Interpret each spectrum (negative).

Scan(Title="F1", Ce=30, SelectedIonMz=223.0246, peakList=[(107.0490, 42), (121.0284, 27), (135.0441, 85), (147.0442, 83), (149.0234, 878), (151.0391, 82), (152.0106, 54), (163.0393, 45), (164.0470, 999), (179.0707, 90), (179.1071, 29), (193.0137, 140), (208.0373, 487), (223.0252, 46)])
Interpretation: Ion C10H7O6-, likely [M-H]- of C10H8O6; structure open. Some main peaks are unassigned, so the spectrum may be mixed. The spectrum may be mixed. Retention time: 6.6 min.

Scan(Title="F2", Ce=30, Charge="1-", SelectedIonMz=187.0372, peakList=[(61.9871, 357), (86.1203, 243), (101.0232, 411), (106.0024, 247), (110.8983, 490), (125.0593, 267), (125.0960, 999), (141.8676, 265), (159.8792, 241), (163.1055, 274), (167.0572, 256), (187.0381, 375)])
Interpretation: Reads as inorganic or metal-containing ion. A better scan would help confirm this. Estimated probability 0.78. Retention time: 6.6 min.

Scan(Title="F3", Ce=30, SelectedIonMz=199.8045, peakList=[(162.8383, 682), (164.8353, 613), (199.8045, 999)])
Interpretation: Reads as inorganic or metal-containing ion. A better scan would help confirm this. Estimated probability 0.78. Retention time: 6.6 min.

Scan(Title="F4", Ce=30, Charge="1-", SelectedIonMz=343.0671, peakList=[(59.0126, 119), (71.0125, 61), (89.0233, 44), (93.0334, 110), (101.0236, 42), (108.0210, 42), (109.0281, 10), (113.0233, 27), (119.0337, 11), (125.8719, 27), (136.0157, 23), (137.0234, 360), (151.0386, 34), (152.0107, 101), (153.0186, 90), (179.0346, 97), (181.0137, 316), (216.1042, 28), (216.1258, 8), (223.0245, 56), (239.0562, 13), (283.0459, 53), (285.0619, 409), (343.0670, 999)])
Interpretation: Precursor loses C6H10O5 to 181.0137. By mass alone: 113.0233 C5H5O3-, 101.0236 C4H5O3-, 89.0233 C3H5O3-, 71.0125 C3H3O2-, 59.0126 C2H3O2-. Formula: undetermined. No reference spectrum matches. Retention time: 6.7 min.

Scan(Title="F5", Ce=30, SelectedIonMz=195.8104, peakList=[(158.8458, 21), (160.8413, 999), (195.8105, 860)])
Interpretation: Reads as inorganic or metal-containing ion. Estimated probability 0.80. Retention time: 6.7 min.

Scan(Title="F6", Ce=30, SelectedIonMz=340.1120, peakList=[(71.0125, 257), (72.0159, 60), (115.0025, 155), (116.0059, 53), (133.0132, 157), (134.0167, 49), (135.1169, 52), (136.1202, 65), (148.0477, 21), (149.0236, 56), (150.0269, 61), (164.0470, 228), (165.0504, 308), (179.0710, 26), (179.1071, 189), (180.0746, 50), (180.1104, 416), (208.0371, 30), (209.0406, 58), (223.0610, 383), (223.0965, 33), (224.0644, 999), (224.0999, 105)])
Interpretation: Ion formula probably C16H19O8-. The selected precursor is its M+1 isotope peak. The spectrum may be mixed. Retention time: 6.6 min.

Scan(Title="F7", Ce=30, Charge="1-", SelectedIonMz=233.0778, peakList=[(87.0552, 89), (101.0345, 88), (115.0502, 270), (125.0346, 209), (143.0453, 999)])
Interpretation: [M-H]- of C8H14N2O6; best candidate, uncertain: O=CNCC(=O)NC1OC(CO)C(O)C1O. Estimated probability 0.54. Retention time: 6.7 min.
Ranked candidates for C8H14N2O6 [M-H]-: O=CNCC(=O)NC1OC(CO)C(O)C1O: 54%; NC(=O)CN(C=O)C1OC(CO)C(O)C1O: 3%; O=CNCC(=O)NC1OCC(O)C(O)C1O (in silico): 3%; other: 40%
Fragment ions: 143.0453 C5H7N2O3- loss of C3H6O3; 125.0346 C5H5N2O2- loss of C3H8O4; 115.0502 C4H7N2O2- loss of C4H6O4; 101.0345 C3H5N2O2- loss of C5H8O4; 87.0552 C3H7N2O- loss of C5H6O5

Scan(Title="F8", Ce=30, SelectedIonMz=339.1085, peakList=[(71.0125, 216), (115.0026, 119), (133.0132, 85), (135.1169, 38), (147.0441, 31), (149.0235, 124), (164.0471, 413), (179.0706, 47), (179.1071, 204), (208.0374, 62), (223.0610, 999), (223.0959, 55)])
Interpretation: Ion C16H19O8-, likely [M-H]- of C16H20O8; structure open. Estimated probability 0.85. The spectrum may be mixed. Retention time: 6.7 min.
Fragment ions: 223.0959 C12H15O4- loss of C4H4O4; 179.1071 C11H15O2- loss of C5H4O6; 179.0706 C10H11O3- loss of C6H8O5; 164.0471 C9H8O3-•; 149.0235 C8H5O3- loss of C8H14O5; 133.0132 C4H5O5-; 115.0026 C4H3O4-; 71.0125 C3H3O2-

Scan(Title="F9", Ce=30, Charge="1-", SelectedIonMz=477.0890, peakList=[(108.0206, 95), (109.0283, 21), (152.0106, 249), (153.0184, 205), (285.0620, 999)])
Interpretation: Formula candidates: C19H25O10S2- (100% of fragment height); C22H21O10S- (100% of fragment height). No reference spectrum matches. Retention time: 6.7 min.

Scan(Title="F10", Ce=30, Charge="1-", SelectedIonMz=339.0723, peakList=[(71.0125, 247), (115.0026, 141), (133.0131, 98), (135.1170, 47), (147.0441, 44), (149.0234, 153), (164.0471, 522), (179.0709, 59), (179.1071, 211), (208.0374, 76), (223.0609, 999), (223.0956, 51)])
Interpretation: Likely Sinapoyl malate, COc1cc(C=CC(=O)OC(CC(=O)O)C(=O)O)cc(OC)c1O (C15H16O9, [M-H]-). Retention time: 6.7 min.

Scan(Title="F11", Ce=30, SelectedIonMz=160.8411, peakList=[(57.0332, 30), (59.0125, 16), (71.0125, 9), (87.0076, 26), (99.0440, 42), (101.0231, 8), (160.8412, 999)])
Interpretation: Formula: undetermined. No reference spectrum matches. Retention time: 6.6 min.

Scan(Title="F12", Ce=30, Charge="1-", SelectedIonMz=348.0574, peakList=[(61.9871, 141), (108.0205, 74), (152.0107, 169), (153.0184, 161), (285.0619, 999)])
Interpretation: Formula: undetermined. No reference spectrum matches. Retention time: 6.7 min.

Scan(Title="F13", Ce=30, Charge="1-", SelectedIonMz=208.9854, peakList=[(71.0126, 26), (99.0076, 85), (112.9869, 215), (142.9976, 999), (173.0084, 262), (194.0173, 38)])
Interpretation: [M+Cl]- of C6H6O6; a weak lead is Dehydroascorbic acid, O=C1OC(C(O)CO)C(=O)C1=O or something close to it. Estimated probability 0.56. Retention time: 6.6 min.
Ranked candidates for C6H6O6 [M+Cl]-: Dehydroascorbic acid, O=C1OC(C(O)CO)C(=O)C1=O: 40%; other: 60%
Fragment ions: 173.0084 C6H5O6- loss of HCl; 142.9976 C5H3O5- loss of CH3ClO; 112.9869 C4HO4- loss of C2H5ClO2; 99.0076 C4H3O3- loss of C2H3ClO3

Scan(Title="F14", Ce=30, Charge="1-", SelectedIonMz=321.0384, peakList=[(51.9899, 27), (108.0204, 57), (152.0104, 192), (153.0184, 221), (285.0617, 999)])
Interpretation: Ion formula probably C12H14ClO8-. Retention time: 6.7 min.

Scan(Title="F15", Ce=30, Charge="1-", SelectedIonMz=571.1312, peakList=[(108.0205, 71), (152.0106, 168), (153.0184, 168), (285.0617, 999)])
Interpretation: Ion formula C24H27O16-; adduct and structure open. Retention time: 6.7 min.

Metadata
Species: Arabidopsis thaliana
MS platform: Thermo Q Exactive HF hybrid Orbitrap
Material: plant tissue
Method: HILIC amide, negative mode
Dataset: Arabidopsis Nit1 knockout metabolomics
Accession: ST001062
